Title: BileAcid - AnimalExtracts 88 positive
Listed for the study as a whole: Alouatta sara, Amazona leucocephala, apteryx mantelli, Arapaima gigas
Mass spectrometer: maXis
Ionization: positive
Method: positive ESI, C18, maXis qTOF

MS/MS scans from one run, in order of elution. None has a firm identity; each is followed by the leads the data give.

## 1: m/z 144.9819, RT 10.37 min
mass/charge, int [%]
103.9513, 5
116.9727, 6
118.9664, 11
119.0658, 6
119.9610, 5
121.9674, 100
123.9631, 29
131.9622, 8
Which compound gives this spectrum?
Likely inorganic or metal-containing ion. Confidence 0.80.

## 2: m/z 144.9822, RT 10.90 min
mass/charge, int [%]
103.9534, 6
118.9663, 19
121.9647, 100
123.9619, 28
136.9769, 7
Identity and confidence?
Likely inorganic or metal-containing ion. Confidence 0.65.

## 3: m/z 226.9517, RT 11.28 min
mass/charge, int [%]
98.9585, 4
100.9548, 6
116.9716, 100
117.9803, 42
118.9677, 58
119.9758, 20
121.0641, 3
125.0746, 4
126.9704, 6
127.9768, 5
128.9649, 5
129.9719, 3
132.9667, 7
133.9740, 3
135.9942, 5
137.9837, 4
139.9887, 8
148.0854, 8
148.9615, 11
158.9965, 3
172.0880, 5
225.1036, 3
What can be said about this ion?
Likely inorganic or metal-containing ion. Confidence 0.80.

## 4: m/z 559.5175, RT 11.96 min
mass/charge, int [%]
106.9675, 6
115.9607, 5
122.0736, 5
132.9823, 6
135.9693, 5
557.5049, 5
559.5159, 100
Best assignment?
Likely inorganic or metal-containing ion. Confidence 0.65.

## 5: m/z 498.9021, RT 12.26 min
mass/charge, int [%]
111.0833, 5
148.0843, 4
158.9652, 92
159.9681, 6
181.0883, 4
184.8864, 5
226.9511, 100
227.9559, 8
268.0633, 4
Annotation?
Likely inorganic or metal-containing ion. Confidence 0.80.

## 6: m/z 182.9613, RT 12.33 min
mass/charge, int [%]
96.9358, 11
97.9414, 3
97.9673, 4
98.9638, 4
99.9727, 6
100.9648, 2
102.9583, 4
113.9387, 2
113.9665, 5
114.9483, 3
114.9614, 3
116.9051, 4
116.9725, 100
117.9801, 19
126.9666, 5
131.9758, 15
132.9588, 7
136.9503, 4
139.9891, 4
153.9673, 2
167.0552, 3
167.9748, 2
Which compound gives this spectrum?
Likely inorganic or metal-containing ion. Confidence 0.80.

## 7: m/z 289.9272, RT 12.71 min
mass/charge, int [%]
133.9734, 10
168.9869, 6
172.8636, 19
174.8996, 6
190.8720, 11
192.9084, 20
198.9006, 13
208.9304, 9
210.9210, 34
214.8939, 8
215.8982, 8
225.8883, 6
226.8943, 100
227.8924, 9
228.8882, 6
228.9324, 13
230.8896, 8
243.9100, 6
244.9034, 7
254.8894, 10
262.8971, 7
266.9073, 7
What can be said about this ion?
Likely inorganic or metal-containing ion. Confidence 0.65.
